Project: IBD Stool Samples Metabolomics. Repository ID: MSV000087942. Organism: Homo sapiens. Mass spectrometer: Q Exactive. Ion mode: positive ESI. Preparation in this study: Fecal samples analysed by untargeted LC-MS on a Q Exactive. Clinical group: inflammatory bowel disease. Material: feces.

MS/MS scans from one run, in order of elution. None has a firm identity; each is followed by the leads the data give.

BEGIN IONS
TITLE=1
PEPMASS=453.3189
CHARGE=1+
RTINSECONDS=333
66.078 4
89.060 8
105.070 9 C8H9+
115.037 39 C3H8NaO3+
121.102 5 C9H13+
133.086 6
133.102 6 C10H13+
142.069 5
155.011 7
192.935 5
310.869 6
317.208 8
332.887 5
343.222 7
453.318 100 C24H46NaO6+ (precursor)
END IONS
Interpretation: Tentative composition C24H46NaO6+. Estimated probability 0.70.
Ranked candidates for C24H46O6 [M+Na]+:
Sorbitan stearate, CCCCCCCCCCCCCCCCCC(=O)OCC(O)C1OCC(O)C1O, p=0.33
CCC(OC)C(C)CCC(O)C(C)C=CC=C(C)CC(CC(OC)C(O)OC)OC, p=0.06
Diglyceryl monooleate, CCCCCCCCC=CCCCCCCCC(=O)OCC(O)COCC(O)CO, p=0.04
not listed, p=0.57

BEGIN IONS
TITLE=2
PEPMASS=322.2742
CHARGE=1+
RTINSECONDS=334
55.055 9 C4H7+
57.070 6 C4H9+
62.061 100 C2H8NO+
67.055 10 C5H7+
69.070 18 C5H9+
71.086 4
79.054 7 C6H7+
81.070 20 C6H9+
83.086 16 C6H11+
91.054 3
93.070 9 C7H9+
95.086 19 C7H11+
97.101 17 C7H13+
105.070 3
107.086 7 C8H11+
109.101 11 C8H13+
111.081 3
111.117 5 C8H15+
119.086 5 C9H11+
121.101 8 C9H13+
123.117 5 C9H15+
131.086 3
133.102 7 C10H13+
135.117 7 C10H15+
137.133 4
147.117 4 C11H15+
149.133 4 C11H17+
161.133 6 C12H17+
163.148 5 C12H19+
165.128 3
175.148 3
189.164 3
245.227 9 C18H29+
263.237 6 C18H31O+
304.264 4
322.274 7 C20H36NO2+ (precursor)
END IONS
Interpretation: Tentatively the lipid NAE 18:3 (C20H35NO2, [M+H]+). Estimated probability 0.94.

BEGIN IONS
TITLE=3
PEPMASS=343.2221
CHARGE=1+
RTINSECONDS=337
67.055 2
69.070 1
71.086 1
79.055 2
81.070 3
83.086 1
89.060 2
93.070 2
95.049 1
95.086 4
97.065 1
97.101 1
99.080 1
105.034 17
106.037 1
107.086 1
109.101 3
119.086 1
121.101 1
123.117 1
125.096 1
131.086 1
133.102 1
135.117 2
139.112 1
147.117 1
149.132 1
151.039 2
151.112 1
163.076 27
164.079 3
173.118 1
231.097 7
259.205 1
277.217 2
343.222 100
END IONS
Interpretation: Low-mass fragments fit 135.117 C10H15+, 121.101 C9H13+, 109.101 C8H13+, 95.086 C7H11+, 93.070 C7H9+, 89.060 C4H9O2+, 81.070 C6H9+, 79.055 C6H7+, 71.086 C5H11+, 67.055 C5H7+. Formula candidates: C17H31N2O5+, score 0.12.

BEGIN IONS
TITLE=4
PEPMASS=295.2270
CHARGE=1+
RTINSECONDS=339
67.055 28 C5H7+
69.070 34 C5H9+
71.086 11 C5H11+
79.055 21 C6H7+
81.034 24 C5H5O+
81.070 36 C6H9+
83.049 11 C5H7O+
83.086 11 C6H11+
90.977 23
91.054 10 C7H7+
93.070 39 C7H9+
95.049 29 C6H7O+
95.086 19 C7H11+
97.101 11 C7H13+
105.070 20 C8H9+
107.086 29 C8H11+
109.101 18 C8H13+
119.086 12 C9H11+
121.102 18 C9H13+
123.117 10 C9H15+
125.096 12 C8H13O+
133.102 21 C10H13+
135.117 16 C10H15+
147.117 23 C11H15+
149.133 14 C11H17+
151.112 46 C10H15O+
161.133 23 C12H17+
163.149 9 C12H19+
165.128 11 C11H17O+
171.117 8
179.143 13 C12H19O+
231.211 13 C17H27+
241.195 12 C18H25+
259.206 9 C18H27O+
277.217 100 C18H29O2+
278.220 17
END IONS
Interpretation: C18H31O3+; most likely C18H30O3 as [M+H]+. No structure assigned. Likely class: Fatty Acyls. Estimated probability 0.99.

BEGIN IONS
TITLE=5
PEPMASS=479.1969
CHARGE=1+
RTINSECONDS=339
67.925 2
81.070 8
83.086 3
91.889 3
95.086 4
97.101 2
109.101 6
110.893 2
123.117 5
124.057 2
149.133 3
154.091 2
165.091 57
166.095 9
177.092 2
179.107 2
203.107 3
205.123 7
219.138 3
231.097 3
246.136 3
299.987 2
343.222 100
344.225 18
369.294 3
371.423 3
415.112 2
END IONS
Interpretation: Low-mass fragments fit 109.101 C8H13+, 81.070 C6H9+.

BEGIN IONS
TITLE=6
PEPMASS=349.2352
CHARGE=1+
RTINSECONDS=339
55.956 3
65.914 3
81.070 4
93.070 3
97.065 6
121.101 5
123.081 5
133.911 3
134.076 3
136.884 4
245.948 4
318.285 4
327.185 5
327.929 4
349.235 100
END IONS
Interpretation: Tentative composition C19H34NaO4+. This ion alone may not settle the call.

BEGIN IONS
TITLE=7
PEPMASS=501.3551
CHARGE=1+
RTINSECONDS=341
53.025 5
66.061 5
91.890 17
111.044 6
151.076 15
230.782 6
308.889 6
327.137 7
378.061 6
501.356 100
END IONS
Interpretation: Composition C29H50NaO5+; not identified further. This ion alone may not settle the call.

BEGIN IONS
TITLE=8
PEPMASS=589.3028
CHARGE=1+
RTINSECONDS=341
82.114 2
91.890 4
102.102 2
108.008 2
124.076 6 C7H10NO+
157.922 2
166.842 2
171.946 3
180.102 68 C10H14NO2+
181.106 6
196.217 2
271.145 4
298.758 2
299.139 100 C17H19N2O3+
300.143 17
301.155 19 C17H21N2O3+
303.171 24 C17H23N2O3+
304.174 6
324.111 2
413.976 2
426.270 2
503.344 3
524.322 2
END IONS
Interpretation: Tentatively C=CC1=C(C)C(Cc2[nH]c(Cc3[nH]c(C=C4NC(=O)C(C)=C4CC)c(C)c3CCC(=O)O)c(CCC(=O)O)c2C)NC1=O or a related isomer (C33H40N4O6, [M+H]+). Likely class: Tetrapyrroles and derivatives. Estimated probability 0.51.

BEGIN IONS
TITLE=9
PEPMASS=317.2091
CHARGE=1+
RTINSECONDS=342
67.011 6
69.070 16 C5H9+
81.070 8 C6H9+
83.086 14 C6H11+
87.893 6
91.891 13
93.994 8
95.086 14 C7H11+
97.065 11 C6H9O+
97.101 12 C7H13+
101.060 16 C5H9O2+
105.070 9 C8H9+
109.102 14 C8H13+
111.080 7 C7H11O+
119.086 8 C9H11+
121.101 9 C9H13+
123.081 13 C8H11O+
123.117 8 C9H15+
160.978 8
202.249 7
264.302 7
317.209 100 C18H30NaO3+ (precursor)
END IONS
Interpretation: C18H30NaO3+; most likely C18H30O3 as [M+Na]+. No structure assigned. A better scan would help confirm this. Estimated probability 0.78.

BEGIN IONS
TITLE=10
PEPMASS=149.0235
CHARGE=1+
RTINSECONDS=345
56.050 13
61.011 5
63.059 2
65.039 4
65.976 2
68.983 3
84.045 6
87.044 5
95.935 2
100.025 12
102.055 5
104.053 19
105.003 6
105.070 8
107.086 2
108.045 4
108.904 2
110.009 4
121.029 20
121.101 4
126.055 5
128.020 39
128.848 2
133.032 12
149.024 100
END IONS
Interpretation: Composition C8H5O3+; not identified further. A better scan would help confirm this.

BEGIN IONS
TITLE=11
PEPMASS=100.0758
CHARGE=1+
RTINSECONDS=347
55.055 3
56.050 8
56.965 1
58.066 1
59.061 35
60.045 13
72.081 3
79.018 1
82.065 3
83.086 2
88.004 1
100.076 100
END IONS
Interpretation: Composition C5H10NO+; not identified further.

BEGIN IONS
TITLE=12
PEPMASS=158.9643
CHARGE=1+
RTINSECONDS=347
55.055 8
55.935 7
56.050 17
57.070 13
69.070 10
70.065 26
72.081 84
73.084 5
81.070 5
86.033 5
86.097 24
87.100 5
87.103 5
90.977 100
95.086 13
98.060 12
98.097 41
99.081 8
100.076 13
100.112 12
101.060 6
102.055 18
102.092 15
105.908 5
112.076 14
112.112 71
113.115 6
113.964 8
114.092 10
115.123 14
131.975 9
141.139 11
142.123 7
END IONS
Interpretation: No annotation.

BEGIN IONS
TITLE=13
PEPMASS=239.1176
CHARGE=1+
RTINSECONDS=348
57.070 8 C4H9+
67.054 4 C5H7+
73.029 6
73.102 4
81.070 7 C6H9+
89.060 31
90.977 9
95.081 5
95.086 6 C7H11+
100.112 8
103.039 6
108.087 5
109.065 6 C7H9O+
109.102 4
111.081 5 C7H11O+
118.065 9 C8H8N+
121.102 8
123.081 18 C8H11O+
133.086 13
135.117 8
137.060 5
146.060 28 C9H8NO+
147.068 33 C9H9NO+•
151.018 5
175.112 6
181.175 5
195.123 6
198.078 5
198.092 13 C13H12NO+
209.236 5
211.123 6 C14H15N2+
239.118 100 C15H15N2O+ (precursor)
END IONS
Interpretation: Tentative composition C15H15N2O+. A better scan would help confirm this. Estimated probability 0.76.

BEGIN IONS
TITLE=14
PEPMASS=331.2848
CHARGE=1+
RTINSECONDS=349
55.055 20 C4H7+
57.070 26 C4H9+
67.055 40 C5H7+
69.070 74 C5H9+
71.086 18 C5H11+
81.070 82 C6H9+
83.086 58 C6H11+
85.065 12 C5H9O+
91.054 16 C7H7+
93.070 17 C7H9+
95.086 62 C7H11+
97.101 54 C7H13+
107.086 23 C8H11+
109.101 43 C8H13+
111.117 25 C8H15+
119.086 24 C9H11+
121.101 31 C9H13+
123.117 29 C9H15+
133.102 39 C10H13+
135.117 22 C10H15+
137.096 13 C9H13O+
139.112 13 C9H15O+
147.117 25 C11H15+
149.133 48 C11H17+
161.133 26 C12H17+
163.148 23 C12H19+
167.143 13 C11H19O+
175.149 19 C13H19+
179.144 12 C12H19O+
179.180 17 C13H23+
187.133 12 C10H19O3+
189.164 18
245.227 100 C18H29+
246.230 18
263.237 69 C18H31O+
264.241 16
END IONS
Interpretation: Tentatively methyl 10,18-dihydroxyoctadecanoate, COC(=O)CCCCCCCCC(O)CCCCCCCCO or a related isomer (C19H38O4, [M+H]+). Estimated probability 0.51.
Ranked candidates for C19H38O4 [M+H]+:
methyl 9,18-dihydroxyoctadecanoate, COC(=O)CCCCCCCC(O)CCCCCCCCCO, p=0.18
methyl 10,18-dihydroxyoctadecanoate, COC(=O)CCCCCCCCC(O)CCCCCCCCO, p=0.16
methyl 9,10-dihydroxyoctadecanoate, CCCCCCCCC(O)C(O)CCCCCCCC(=O)OC, p=0.04
not listed, p=0.62

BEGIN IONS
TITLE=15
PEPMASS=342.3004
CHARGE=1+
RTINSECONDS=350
55.018 9 C3H3O+
67.055 18 C5H7+
69.070 17 C5H9+
74.097 9 C4H12N+
76.040 32 C2H6NO2+
79.055 12 C6H7+
81.070 35 C6H9+
83.086 15 C6H11+
86.097 10 C5H12N+
87.044 14 C4H7O2+
89.060 24
91.001 8
93.070 14 C7H9+
95.086 49 C7H11+
96.975 10
97.101 11 C7H13+
105.034 14 C7H5O+
109.101 43 C8H13+
110.105 10
119.086 10 C9H11+
121.102 27 C9H13+
123.117 22 C9H15+
133.086 13
135.117 20 C10H15+
137.133 12 C10H17+
139.112 19 C9H15O+
149.097 12 C10H13O+
153.092 13 C9H13O2+
163.076 20
181.079 9
201.129 13
228.182 12
264.268 16 C18H34N+
279.232 100 C18H31O2+
280.236 36
326.270 22 C19H36NO3+
END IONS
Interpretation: C20H40NO3+; most likely C20H39NO3 as [M+H]+. No structure assigned. Estimated probability 0.85.
Ranked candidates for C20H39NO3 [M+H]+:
N-octadecanoyl-glycine, CCCCCCCCCCCCCCCCCC(=O)NCC(=O)O, p=0.48
not listed, p=0.52

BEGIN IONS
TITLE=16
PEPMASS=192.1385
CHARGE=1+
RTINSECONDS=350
59.050 6 C3H7O+
60.045 7 C2H6NO+
64.051 4
65.888 4
72.045 4 C3H6NO+
86.993 5
87.044 8
88.867 4
91.054 5 C7H7+
93.942 4
98.060 6 C5H8NO+
100.024 12
100.076 4 C5H10NO+
105.070 5 C8H9+
107.086 5 C8H11+
109.101 5 C8H13+
110.009 12
119.049 84 C8H7O+
119.086 7 C9H11+
120.053 12
120.081 6 C8H10N+
124.087 9
128.020 100
128.948 5
129.020 9
130.017 10
133.066 6 C9H9O+
133.102 8 C10H13+
135.045 17
135.117 60 C10H15+
146.030 11
146.060 8
146.097 22 C10H12N+
147.118 7 C11H15+
149.060 10
192.139 90 C12H18NO+ (precursor)
END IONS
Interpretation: Tentative composition C12H18NO+. Estimated probability 0.64.
